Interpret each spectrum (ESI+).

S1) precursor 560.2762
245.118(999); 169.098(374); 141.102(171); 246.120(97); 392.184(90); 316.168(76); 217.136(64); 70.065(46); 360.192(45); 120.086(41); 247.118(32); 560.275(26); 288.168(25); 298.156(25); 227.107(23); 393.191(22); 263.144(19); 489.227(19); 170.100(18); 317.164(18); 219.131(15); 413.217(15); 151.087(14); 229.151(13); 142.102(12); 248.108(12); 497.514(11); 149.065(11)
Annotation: Likely CC(N)C(=O)N1CCCC1C(=O)NC(Cc1ccccc1)C(=O)N1CCCC1C(=O)NC(CCC(=O)O)C(=O)O or a close isomer (C27H37N5O8, [M+H]+). It comes off at 2.3 min.
Candidates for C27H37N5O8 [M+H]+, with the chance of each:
CC(N)C(=O)N1CCCC1C(=O)NC(Cc1ccccc1)C(=O)N1CCCC1C(=O)NC(CCC(=O)O)C(=O)O: 77%
other: 23%
Peak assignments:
m/z 560.275 precursor
m/z 245.118 C15H17O3+
m/z 217.136 C13H17N2O+
m/z 169.098 C8H13N2O2+
m/z 141.102 C7H13N2O+
m/z 70.065 C4H8N+

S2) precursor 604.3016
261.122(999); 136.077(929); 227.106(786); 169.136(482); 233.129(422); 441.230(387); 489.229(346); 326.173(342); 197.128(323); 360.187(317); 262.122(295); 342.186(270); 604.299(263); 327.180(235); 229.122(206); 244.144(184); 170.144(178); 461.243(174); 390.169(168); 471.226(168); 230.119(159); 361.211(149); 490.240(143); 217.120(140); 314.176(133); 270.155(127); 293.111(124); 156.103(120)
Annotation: C29H42N5O9+; most likely C29H41N5O9 as [M+H]+. No structure assigned. It comes off at 2.3 min.
Candidates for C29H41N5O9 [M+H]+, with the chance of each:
beta-casochemotide-1, CC(C)C(NC(=O)C1CCCN1C(=O)C(N)Cc1ccc(O)cc1)C(=O)NC(CCC(=O)O)C(=O)N1CCCC1C(=O)O: 43%
other: 57%
Peak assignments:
m/z 604.299 precursor
m/z 471.226 C24H31N4O6+
m/z 390.169 C19H24N3O6+
m/z 360.187 C14H26N5O6+
m/z 342.186 C12H28N3O8+
m/z 314.176 C19H24NO3+
m/z 262.122 C18H16NO+
m/z 244.144 C14H18N3O+
m/z 233.129 C13H17N2O2+
m/z 230.119 C14H16NO2+
m/z 229.122 C15H17O2+
m/z 227.106 C15H15O2+
m/z 197.128 C10H17N2O2+
m/z 156.103 C8H14NO2+
m/z 136.077 C8H10NO+

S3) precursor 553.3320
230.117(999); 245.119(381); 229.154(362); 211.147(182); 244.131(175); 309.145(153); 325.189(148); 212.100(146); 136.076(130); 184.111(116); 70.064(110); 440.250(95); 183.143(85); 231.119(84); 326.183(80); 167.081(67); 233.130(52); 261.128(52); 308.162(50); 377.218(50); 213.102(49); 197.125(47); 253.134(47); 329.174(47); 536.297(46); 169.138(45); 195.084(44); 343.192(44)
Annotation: C26H45N6O7+; most likely C26H44N6O7 as [M+H]+. No structure assigned. It comes off at 2.3 min.
Peak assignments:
m/z 326.183 C14H24N5O4+
m/z 325.189 C15H25N4O4+
m/z 309.145 C15H21N2O5+
m/z 308.162 C15H22N3O4+
m/z 253.134 C16H17N2O+
m/z 230.117 C14H16NO2+
m/z 229.154 C11H21N2O3+
m/z 211.147 C16H19+
m/z 197.125 C5H17N4O4+
m/z 184.111 C13H14N+
m/z 167.081 C8H11N2O2+
m/z 136.076 C8H10NO+
m/z 70.064 C4H8N+

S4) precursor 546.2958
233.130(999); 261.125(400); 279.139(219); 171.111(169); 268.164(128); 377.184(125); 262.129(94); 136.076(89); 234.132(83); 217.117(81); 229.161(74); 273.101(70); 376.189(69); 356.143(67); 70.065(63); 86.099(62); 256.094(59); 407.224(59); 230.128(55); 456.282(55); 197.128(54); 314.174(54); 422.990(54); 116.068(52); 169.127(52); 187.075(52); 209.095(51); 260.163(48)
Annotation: [M+H]+ of C27H39N5O7; a weak lead is CC(N)C(=O)NC(C(=O)N1CCCC1C(=O)NC(Cc1ccc(O)cc1)C(=O)N1CCCC1C(=O)O)C(C)C or something close to it. A better scan would help confirm this. It comes off at 2.3 min.
Candidates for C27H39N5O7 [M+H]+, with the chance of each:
CC(N)C(=O)NC(C(=O)N1CCCC1C(=O)NC(Cc1ccc(O)cc1)C(=O)N1CCCC1C(=O)O)C(C)C: 56%
other: 44%
Peak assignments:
m/z 377.184 C18H25N4O5+
m/z 356.143 C15H22N3O7+
m/z 279.139 C19H19O2+
m/z 230.128 C13H16N3O+
m/z 229.161 C16H21O+
m/z 209.095 C15H13O+
m/z 197.128 C10H17N2O2+
m/z 187.075 C12H11O2+
m/z 136.076 C8H10NO+
m/z 70.065 C4H8N+

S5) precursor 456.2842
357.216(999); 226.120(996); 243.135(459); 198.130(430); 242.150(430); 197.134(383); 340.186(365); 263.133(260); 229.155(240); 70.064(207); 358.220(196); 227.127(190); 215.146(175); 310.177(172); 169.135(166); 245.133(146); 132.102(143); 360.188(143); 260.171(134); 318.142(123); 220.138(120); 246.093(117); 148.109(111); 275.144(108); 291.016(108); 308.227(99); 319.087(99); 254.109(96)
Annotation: C21H38N5O6+; most likely C21H37N5O6 as [M+H]+. No structure assigned. A better scan would help confirm this. It comes off at 2.3 min.
Candidates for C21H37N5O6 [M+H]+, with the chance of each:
CC(C)CC(NC(=O)C(CCC(N)=O)NC(=O)C1CCCN1C(=O)C(N)C(C)C)C(=O)O (in silico): 14%
CCC(C)C(NC(=O)C(CCC(N)=O)NC(=O)C1CCCN1C(=O)C(N)C(C)C)C(=O)O (in silico): 4%
other: 82%
Peak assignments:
m/z 340.186 C16H26N3O5+
m/z 318.142 C11H20N5O6+
m/z 308.227 C12H30N5O4+
m/z 263.133 C9H19N4O5+
m/z 260.171 C10H22N5O3+
m/z 254.109 C6H16N5O6+
m/z 246.093 C17H12NO+
m/z 243.135 C11H19N2O4+
m/z 242.150 C11H20N3O3+
m/z 229.155 C11H21N2O3+
m/z 220.138 C7H18N5O3+
m/z 198.130 C14H16N+
m/z 197.134 C15H17+
m/z 169.135 C9H17N2O+
m/z 148.109 C5H14N3O2+
m/z 132.102 C6H14NO2+
m/z 70.064 C4H8N+

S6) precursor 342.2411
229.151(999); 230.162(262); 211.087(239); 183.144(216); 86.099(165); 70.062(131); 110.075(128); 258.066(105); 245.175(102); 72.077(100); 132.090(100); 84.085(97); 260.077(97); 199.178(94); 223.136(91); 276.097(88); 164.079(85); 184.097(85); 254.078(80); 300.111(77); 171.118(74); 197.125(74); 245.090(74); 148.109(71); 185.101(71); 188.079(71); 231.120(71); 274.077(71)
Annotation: Ion formula probably C17H32N3O4+. Much of the strong signal is not assigned to this ion. It comes off at 2.3 min.

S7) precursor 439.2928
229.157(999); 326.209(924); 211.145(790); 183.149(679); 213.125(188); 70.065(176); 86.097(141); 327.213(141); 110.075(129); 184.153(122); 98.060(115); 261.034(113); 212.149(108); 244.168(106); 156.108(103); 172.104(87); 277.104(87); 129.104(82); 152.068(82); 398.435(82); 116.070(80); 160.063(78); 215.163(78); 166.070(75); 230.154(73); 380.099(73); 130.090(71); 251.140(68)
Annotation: Ion formula probably C22H39N4O5+. It comes off at 2.3 min.
Peak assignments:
m/z 251.140 C13H19N2O3+
m/z 244.168 C16H22NO+
m/z 230.154 C15H20NO+
m/z 215.163 C12H23O3+
m/z 211.145 C11H19N2O2+
m/z 183.149 C10H19N2O+
m/z 129.104 C6H13N2O+
m/z 116.070 C5H10NO2+
m/z 98.060 C5H8NO+
m/z 86.097 C5H12N+
m/z 70.065 C4H8N+

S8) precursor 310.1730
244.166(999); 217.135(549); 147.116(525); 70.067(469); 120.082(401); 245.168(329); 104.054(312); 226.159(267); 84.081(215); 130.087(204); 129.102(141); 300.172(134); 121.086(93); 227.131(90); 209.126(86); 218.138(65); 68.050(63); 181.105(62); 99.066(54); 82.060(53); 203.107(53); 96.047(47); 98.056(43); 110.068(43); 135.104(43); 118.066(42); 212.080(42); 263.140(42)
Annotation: Ion formula probably C19H21FN3+. A better scan would help confirm this. Much of the strong signal is not assigned to this ion. It comes off at 2.4 min.

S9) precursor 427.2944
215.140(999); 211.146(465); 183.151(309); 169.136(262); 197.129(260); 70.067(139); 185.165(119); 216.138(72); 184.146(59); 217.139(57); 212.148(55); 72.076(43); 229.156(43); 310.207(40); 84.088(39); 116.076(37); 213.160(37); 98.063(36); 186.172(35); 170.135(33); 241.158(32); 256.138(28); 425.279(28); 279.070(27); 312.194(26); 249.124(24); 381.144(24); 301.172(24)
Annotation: C21H39N4O5+; most likely C21H38N4O5 as [M+H]+. No structure assigned. A better scan would help confirm this. It comes off at 2.4 min.
Candidates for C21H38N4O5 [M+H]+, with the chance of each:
CC(C)CC(NC(=O)C(N)C(C)C)C(=O)N1CCCC1C(=O)NC(C(=O)O)C(C)C: 18%
CCC(C)C(NC(=O)C(N)C(C)C)C(=O)N1CCCC1C(=O)NC(C(=O)O)C(C)C (in silico): 7%
other: 75%
Peak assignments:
m/z 216.138 C14H18NO+
m/z 215.140 C10H19N2O3+
m/z 197.129 C10H17N2O2+
m/z 185.165 C10H21N2O+

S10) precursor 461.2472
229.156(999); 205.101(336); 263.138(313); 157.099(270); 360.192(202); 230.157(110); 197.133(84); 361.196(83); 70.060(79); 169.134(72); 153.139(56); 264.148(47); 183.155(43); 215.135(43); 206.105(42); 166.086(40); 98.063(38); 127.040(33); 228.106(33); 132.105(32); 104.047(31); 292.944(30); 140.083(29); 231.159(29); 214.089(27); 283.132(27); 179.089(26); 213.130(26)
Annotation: C20H37N4O6S+; most likely C20H36N4O6S as [M+H]+. No structure assigned. A better scan would help confirm this. It comes off at 2.4 min.
Candidates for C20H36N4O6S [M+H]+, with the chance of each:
CCC(C)C(NC(=O)C1CCCN1C(=O)C(CCSC)NC(=O)C(N)C(C)O)C(=O)O (in silico): 8%
CSCCC(NC(=O)C(N)C(C)O)C(=O)N1CCCC1C(=O)NC(CC(C)C)C(=O)O (in silico): 4%
other: 88%
Peak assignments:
m/z 264.148 C17H18N3+
m/z 197.133 C15H17+
m/z 169.134 C9H17N2O+
m/z 157.099 C7H13N2O2+
m/z 153.139 C9H17N2+

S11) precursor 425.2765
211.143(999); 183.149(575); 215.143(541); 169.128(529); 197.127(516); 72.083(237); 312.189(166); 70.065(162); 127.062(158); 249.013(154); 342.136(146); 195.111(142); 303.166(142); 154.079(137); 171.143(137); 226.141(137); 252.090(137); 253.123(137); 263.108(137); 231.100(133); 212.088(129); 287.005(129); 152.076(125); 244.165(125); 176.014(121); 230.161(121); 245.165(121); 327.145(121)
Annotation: C21H37N4O5+; most likely C21H36N4O5 as [M+H]+. No structure assigned. A better scan would help confirm this. It comes off at 2.4 min.
Candidates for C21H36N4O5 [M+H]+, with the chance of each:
CC(C)CC(N)C(=O)N1CCCC1C(=O)NC(C(=O)N1CCCC1C(=O)O)C(C)C (in silico): 12%
CCC(C)C(N)C(=O)N1CCCC1C(=O)NC(C(=O)N1CCCC1C(=O)O)C(C)C (in silico): 4%
other: 84%
Peak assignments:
m/z 312.189 C15H26N3O4+
m/z 303.166 C12H23N4O5+
m/z 245.165 C15H21N2O+
m/z 244.165 C11H22N3O3+
m/z 215.143 C15H19O+
m/z 211.143 C11H19N2O2+
m/z 183.149 C10H19N2O+
m/z 127.062 C4H7N4O+
m/z 72.083 C4H10N+
m/z 70.065 C4H8N+

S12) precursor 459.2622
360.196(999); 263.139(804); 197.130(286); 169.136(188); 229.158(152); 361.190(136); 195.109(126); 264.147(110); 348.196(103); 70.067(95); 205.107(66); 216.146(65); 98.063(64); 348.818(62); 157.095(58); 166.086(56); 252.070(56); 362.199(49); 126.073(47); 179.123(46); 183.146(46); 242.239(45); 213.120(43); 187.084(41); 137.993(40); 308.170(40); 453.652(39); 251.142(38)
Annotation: C24H35N4O5+; most likely C24H34N4O5 as [M+H]+. No structure assigned. A better scan would help confirm this. It comes off at 2.4 min.
Candidates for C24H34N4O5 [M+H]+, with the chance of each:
CC(C)C(N)C(=O)N1CCCC1C(=O)N1CCCC1C(=O)NC(Cc1ccccc1)C(=O)O (in silico): 8%
CC(C)C(NC(=O)C1CCCN1)C(=O)N1CCCC1C(=O)NC(Cc1ccccc1)C(=O)O (in silico): 3%
other: 89%
Peak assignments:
m/z 263.139 C14H19N2O3+
m/z 229.158 C16H21O+
m/z 213.120 C5H17N4O5+
m/z 197.130 C10H17N2O2+
m/z 195.109 C5H15N4O4+
m/z 187.084 C6H11N4O3+
m/z 166.086 C9H12NO2+
m/z 137.993 C4N3O3+
m/z 70.067 C4H8N+

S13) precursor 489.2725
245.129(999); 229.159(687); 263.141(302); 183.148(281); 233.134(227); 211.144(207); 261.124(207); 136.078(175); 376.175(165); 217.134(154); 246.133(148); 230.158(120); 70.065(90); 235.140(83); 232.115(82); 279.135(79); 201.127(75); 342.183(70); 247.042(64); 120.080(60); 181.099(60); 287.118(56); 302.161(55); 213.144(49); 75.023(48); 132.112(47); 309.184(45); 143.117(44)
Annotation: [M+H]+ of C25H36N4O6; a weak lead is CC(C)CC(N)C(=O)N1CCCC1C(=O)NC(Cc1ccc(O)cc1)C(=O)N1CCCC1C(=O)O or something close to it. A better scan would help confirm this. It comes off at 2.4 min.
Candidates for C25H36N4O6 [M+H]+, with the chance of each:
CC(C)CC(N)C(=O)N1CCCC1C(=O)NC(Cc1ccc(O)cc1)C(=O)N1CCCC1C(=O)O: 24%
CCC(C)C(N)C(=O)N1CCCC1C(=O)NC(Cc1ccc(O)cc1)C(=O)N1CCCC1C(=O)O (in silico): 4%
other: 72%
Peak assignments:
m/z 376.175 C20H26NO6+
m/z 302.161 C14H24NO6+
m/z 245.129 C14H17N2O2+
m/z 235.140 C8H19N4O4+
m/z 233.134 C18H17+
m/z 232.115 C17H14N+
m/z 229.159 C16H21O+
m/z 217.134 C13H17N2O+
m/z 211.144 C11H19N2O2+
m/z 201.127 C14H17O+
m/z 183.148 C10H19N2O+
m/z 181.099 C9H13N2O2+
m/z 143.117 C7H15N2O+
m/z 132.112 C5H14N3O+
m/z 120.080 C8H10N+
m/z 70.065 C4H8N+

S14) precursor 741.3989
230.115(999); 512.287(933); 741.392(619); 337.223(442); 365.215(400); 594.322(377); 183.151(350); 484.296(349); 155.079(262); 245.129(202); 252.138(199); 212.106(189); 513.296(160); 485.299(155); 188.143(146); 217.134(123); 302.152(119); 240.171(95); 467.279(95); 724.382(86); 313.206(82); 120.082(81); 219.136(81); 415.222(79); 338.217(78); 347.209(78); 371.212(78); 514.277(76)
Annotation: Ion formula probably C36H53N8O9+. A better scan would help confirm this. It comes off at 2.5 min.
Candidates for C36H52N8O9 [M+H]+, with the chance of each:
CCC(C)C(NC(=O)C1CCCN1C(=O)CNC(=O)C1CCCN1C(=O)C(N)Cc1ccccc1)C(=O)N1CCCC1C(=O)NC(CC(N)=O)C(=O)O: 43%
other: 57%
Peak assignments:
m/z 741.392 precursor
m/z 252.138 C17H18NO+
m/z 240.171 C12H22N3O2+
m/z 217.134 C13H17N2O+
m/z 212.106 C14H14NO+
m/z 188.143 C13H18N+
m/z 183.151 C10H19N2O+
m/z 120.082 C8H10N+

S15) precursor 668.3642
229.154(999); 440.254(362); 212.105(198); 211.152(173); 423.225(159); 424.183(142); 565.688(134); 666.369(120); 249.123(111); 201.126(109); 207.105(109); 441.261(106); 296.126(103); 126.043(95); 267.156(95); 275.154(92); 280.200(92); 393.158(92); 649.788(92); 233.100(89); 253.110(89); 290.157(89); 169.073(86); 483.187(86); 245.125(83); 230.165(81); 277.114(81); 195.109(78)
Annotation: C30H50N7O10+; most likely C30H49N7O10 as [M+H]+. No structure assigned. A better scan would help confirm this. It comes off at 2.5 min.
Peak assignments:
m/z 483.187 C19H27N6O9+
m/z 277.114 C9H17N4O6+
m/z 275.154 C19H19N2+
m/z 253.110 C14H13N4O+
m/z 249.123 C13H17N2O3+
m/z 245.125 C9H17N4O4+
m/z 230.165 C14H20N3+
m/z 229.154 C11H21N2O3+
m/z 201.126 C14H17O+
m/z 195.109 C5H15N4O4+
m/z 169.073 C6H9N4O2+

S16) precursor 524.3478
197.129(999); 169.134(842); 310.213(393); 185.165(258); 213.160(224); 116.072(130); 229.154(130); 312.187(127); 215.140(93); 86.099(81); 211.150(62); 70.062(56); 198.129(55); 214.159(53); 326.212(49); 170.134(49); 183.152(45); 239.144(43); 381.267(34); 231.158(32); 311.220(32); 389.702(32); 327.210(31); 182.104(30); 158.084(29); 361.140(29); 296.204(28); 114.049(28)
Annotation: C26H46N5O6+; most likely C26H45N5O6 as [M+H]+. No structure assigned. Class: Polypeptides. A better scan would help confirm this. It comes off at 2.5 min.
Candidates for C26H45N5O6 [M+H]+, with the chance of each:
CC(C)CC(NC(=O)C(N)C(C)C)C(=O)N1CCCC1C(=O)NC(C(=O)N1CCCC1C(=O)O)C(C)C: 48%
CCC(C)C(NC(=O)C(N)C(C)C)C(=O)N1CCCC1C(=O)NC(C(=O)N1CCCC1C(=O)O)C(C)C (in silico): 3%
other: 49%
Peak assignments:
m/z 312.187 C10H26N5O6+
m/z 310.213 C16H28N3O3+
m/z 239.144 C17H19O+
m/z 229.154 C11H21N2O3+
m/z 215.140 C10H19N2O3+
m/z 214.159 C15H20N+
m/z 213.160 C11H21N2O2+
m/z 211.150 C16H19+
m/z 198.129 C14H16N+
m/z 197.129 C10H17N2O2+
m/z 185.165 C10H21N2O+
m/z 169.134 C9H17N2O+
m/z 116.072 C5H10NO2+

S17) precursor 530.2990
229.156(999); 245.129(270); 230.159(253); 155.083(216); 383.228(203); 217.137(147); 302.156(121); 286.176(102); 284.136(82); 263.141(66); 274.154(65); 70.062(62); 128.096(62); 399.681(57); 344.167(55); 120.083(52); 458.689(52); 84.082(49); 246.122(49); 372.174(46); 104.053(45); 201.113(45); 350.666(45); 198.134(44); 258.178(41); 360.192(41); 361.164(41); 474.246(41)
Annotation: [M+H]+ of C27H39N5O6; a weak lead is CCC(C)C(NC(=O)C1CCCN1C(=O)CNC(=O)C1CCCN1C(=O)C(N)Cc1ccccc1)C(=O)O or something close to it. Class: Polypeptides. A better scan would help confirm this. It comes off at 2.5 min.
Candidates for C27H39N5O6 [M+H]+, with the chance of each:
CCC(C)C(NC(=O)C1CCCN1C(=O)CNC(=O)C1CCCN1C(=O)C(N)Cc1ccccc1)C(=O)O: 33%
CC(C)CC(NC(=O)C1CCCN1C(=O)CNC(=O)C1CCCN1C(=O)C(N)Cc1ccccc1)C(=O)O (in silico): 7%
CCC(C)C(NC(=O)C1CCCN1C(=O)C(Cc1ccccc1)NC(=O)C1CCCN1C(=O)CN)C(=O)O: 3%
other: 57%
Peak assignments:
m/z 383.228 C18H31N4O5+
m/z 361.164 C20H25O6+
m/z 302.156 C14H24NO6+
m/z 286.176 C13H24N3O4+
m/z 284.136 C11H18N5O4+
m/z 258.178 C12H24N3O3+
m/z 245.129 C14H17N2O2+
m/z 198.134 C8H16N5O+
m/z 155.083 C7H11N2O2+
m/z 84.082 C5H10N+

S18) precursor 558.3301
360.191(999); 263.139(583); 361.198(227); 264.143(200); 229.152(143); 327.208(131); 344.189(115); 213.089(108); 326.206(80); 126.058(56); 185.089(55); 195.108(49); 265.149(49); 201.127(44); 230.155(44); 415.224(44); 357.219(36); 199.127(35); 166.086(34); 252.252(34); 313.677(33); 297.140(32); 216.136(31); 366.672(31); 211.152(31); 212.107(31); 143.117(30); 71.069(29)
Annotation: Likely CC(C)C(N)C(=O)NC(C(=O)N1CCCC1C(=O)N1CCCC1C(=O)NC(Cc1ccccc1)C(=O)O)C(C)C or a close isomer (C29H43N5O6, [M+H]+). A better scan would help confirm this. It comes off at 2.5 min.
Candidates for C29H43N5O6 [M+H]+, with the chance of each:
CC(C)C(N)C(=O)NC(C(=O)N1CCCC1C(=O)N1CCCC1C(=O)NC(Cc1ccccc1)C(=O)O)C(C)C: 73%
other: 27%
Peak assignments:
m/z 327.208 C20H27N2O2+
m/z 263.139 C14H19N2O3+
m/z 201.127 C14H17O+
m/z 195.108 C5H15N4O4+

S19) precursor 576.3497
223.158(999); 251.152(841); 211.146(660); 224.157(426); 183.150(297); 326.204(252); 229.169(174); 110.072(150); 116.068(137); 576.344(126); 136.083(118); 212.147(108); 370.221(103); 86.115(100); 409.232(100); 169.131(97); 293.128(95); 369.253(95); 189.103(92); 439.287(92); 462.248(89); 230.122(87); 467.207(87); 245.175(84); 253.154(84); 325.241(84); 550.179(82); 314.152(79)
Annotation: Ion formula probably C28H46N7O6+. It comes off at 2.6 min.
Candidates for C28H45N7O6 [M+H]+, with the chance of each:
CC(C)CC(N)C(=O)NC(Cc1cnc[nH]1)C(=O)N1CCCC1C(=O)NC(CC(C)C)C(=O)N1CCCC1C(=O)O (in silico): 11%
CC(C)CC(NC(=O)C1CCCN1C(=O)C(CC(C)C)NC(=O)C(N)Cc1cnc[nH]1)C(=O)N1CCCC1C(=O)O: 6%
other: 83%
Peak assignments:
m/z 576.344 precursor
m/z 409.232 C21H33N2O6+
m/z 293.128 C18H17N2O2+
m/z 229.169 C15H21N2+
m/z 189.103 C11H13N2O+
m/z 183.150 C10H19N2O+
m/z 110.072 C5H8N3+

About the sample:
Organism: Pseudomonas aeruginosa
Mass spectrometer: microTOF LC
Study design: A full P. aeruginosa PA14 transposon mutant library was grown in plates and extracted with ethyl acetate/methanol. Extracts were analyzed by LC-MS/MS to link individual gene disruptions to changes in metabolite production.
Extract: ethyl acetate/methanol
Strain: PA14
Genotype: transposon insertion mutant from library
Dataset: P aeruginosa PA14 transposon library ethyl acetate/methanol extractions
Keywords: proteomics
